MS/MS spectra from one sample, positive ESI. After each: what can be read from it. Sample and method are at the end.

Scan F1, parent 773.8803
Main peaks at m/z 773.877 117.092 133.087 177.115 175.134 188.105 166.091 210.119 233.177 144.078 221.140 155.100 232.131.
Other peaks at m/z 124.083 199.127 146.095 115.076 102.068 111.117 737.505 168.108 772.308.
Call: Low-mass fragments fit 111.117 C8H15+. Observed at 21.7 min.

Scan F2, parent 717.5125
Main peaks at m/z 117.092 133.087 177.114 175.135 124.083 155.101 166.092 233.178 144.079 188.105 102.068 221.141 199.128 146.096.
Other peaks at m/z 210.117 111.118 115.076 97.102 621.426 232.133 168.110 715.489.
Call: Low-mass fragments fit 111.118 C8H15+, 97.102 C7H13+. Observed at 21.8 min.

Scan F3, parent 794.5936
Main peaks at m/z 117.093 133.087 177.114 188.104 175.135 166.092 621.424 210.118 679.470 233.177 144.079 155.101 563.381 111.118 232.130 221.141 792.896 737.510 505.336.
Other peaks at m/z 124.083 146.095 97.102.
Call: Low-mass fragments fit 111.118 C8H15+, 97.102 C7H13+. Observed at 21.9 min.

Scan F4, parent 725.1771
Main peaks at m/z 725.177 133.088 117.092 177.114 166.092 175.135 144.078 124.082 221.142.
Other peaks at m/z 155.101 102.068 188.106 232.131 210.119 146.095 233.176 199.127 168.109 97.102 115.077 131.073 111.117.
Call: Low-mass fragments fit 111.117 C8H15+, 97.102 C7H13+. Observed at 22.0 min.

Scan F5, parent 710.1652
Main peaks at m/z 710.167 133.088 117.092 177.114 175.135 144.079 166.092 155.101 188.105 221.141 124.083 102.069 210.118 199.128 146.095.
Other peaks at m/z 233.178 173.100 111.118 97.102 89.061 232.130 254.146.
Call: Low-mass fragments fit 111.118 C8H15+, 97.102 C7H13+, 89.061 C4H9O2+. Observed at 22.0 min.

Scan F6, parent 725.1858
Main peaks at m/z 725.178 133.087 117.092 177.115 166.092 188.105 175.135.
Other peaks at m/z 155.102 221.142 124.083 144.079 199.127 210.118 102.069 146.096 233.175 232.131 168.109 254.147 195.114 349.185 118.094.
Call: Unknown. Observed at 22.2 min.

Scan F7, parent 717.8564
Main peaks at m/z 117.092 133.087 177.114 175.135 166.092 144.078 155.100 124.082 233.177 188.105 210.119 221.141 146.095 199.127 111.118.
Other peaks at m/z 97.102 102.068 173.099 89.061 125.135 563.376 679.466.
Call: Low-mass fragments fit 125.135 C9H17+, 111.118 C8H15+, 97.102 C7H13+, 89.061 C4H9O2+. Observed at 22.2 min.

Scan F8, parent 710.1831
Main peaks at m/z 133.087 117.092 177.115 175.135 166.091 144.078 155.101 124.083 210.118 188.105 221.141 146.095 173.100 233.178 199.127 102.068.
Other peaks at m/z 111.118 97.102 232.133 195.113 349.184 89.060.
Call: Low-mass fragments fit 111.118 C8H15+, 97.102 C7H13+, 89.060 C4H9O2+. Observed at 22.3 min.

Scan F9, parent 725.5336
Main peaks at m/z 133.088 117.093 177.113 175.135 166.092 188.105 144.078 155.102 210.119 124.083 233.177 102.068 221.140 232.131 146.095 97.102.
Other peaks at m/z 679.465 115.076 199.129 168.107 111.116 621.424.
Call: Low-mass fragments fit 111.116 C8H15+, 97.102 C7H13+. Observed at 22.3 min.

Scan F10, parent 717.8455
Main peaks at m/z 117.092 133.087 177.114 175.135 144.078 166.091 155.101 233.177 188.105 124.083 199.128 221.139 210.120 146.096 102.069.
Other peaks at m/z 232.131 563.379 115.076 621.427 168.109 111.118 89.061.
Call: Low-mass fragments fit 111.118 C8H15+, 89.061 C4H9O2+. Observed at 22.3 min.

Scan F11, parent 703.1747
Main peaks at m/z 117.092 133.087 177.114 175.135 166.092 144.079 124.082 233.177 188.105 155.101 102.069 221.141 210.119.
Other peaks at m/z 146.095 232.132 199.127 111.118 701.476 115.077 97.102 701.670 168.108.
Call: Low-mass fragments fit 111.118 C8H15+, 97.102 C7H13+. Observed at 22.4 min.

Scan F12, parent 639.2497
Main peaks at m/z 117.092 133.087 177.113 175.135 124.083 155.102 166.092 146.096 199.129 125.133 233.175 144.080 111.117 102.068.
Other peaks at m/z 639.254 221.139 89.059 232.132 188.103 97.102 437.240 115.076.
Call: Low-mass fragments fit 125.133 C9H17+, 111.117 C8H15+, 97.102 C7H13+, 89.059 C4H9O2+. Observed at 22.6 min.

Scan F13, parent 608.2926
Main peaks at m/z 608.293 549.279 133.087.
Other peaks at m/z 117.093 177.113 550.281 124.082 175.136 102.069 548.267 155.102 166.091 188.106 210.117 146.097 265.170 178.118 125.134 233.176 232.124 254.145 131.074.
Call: Neutral losses: C2H4O2 to 548.267. Low-mass fragments fit 125.134 C9H17+. Observed at 22.6 min.

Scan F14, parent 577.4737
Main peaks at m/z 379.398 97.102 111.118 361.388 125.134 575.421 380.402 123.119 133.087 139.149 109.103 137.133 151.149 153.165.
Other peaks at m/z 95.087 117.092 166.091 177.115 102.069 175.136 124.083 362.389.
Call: [M+H]+ of C32H64O8; a weak lead is CC(O)CCCCCCCCCCCCCCCCCCCCCC(O)CCOC1OC(CO)C(O)C(O)C1O or something close to it. Class: Fatty Acyls. Observed at 22.6 min.
Peak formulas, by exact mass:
  95.087: C7H11+
  97.102: C7H13+
  109.103: C8H13+
  111.118: C8H15+
  117.092: C6H13O2+
  123.119: C9H15+
  125.134: C9H17+
  137.133: C10H17+
  139.149: C10H19+
  151.149: C11H19+
  153.165: C11H21+
  175.136: C9H19O3+
  379.398: C26H51O+
Structure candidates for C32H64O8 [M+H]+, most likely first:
  CC(O)CCCCCCCCCCCCCCCCCCCCCC(O)CCOC1OC(CO)C(O)C(O)C1O: 0.24
  none of these: 0.76

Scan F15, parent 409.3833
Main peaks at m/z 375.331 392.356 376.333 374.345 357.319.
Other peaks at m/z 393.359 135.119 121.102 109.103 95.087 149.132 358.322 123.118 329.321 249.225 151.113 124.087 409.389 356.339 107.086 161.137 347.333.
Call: Ion formula probably C30H49+. This spectrum alone may not be enough to confirm it. Much of the strong signal is not assigned to this ion. Observed at 23.1 min.

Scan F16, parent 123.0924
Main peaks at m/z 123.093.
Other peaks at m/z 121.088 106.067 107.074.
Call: Ion formula probably C7H11N2+. Observed at 23.4 min.
Peak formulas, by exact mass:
  106.067: C7H8N+ (NH3 lost)

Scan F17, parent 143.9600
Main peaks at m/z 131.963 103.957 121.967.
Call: Likely inorganic or metal-containing ion. Observed at 24.1 min.

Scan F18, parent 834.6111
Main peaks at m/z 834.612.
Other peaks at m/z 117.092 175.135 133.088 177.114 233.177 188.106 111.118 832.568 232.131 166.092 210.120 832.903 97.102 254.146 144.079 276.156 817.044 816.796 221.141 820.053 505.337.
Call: Low-mass fragments fit 111.118 C8H15+, 97.102 C7H13+. Observed at 29.4 min.

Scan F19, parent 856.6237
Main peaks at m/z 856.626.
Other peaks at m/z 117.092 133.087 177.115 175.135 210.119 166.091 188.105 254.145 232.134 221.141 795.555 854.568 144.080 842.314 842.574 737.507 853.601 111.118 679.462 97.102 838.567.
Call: Low-mass fragments fit 111.118 C8H15+, 97.102 C7H13+. Observed at 29.5 min.

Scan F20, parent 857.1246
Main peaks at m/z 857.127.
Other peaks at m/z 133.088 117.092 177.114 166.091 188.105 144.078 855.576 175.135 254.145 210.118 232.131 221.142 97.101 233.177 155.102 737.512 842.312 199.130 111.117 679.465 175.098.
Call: Low-mass fragments fit 111.117 C8H15+, 97.101 C7H13+. Observed at 29.6 min.

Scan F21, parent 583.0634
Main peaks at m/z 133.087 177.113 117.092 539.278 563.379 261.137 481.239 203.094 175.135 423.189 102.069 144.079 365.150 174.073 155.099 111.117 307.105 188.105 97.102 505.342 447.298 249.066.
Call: Low-mass fragments fit 111.117 C8H15+, 97.102 C7H13+. Observed at 29.7 min.

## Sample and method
Species: Nostoc calcicola
Mass spectrometer: impact
Preparation in this study: Cyanobacterial extracts fractionated by activity-guided chromatography; bioactive fractions analysed by LC-HRMS/MS (Bruker impact QTOF) and GNPS dereplication.
Sample: fraction: BB2
Project: Fractionation of strain 142 and 5
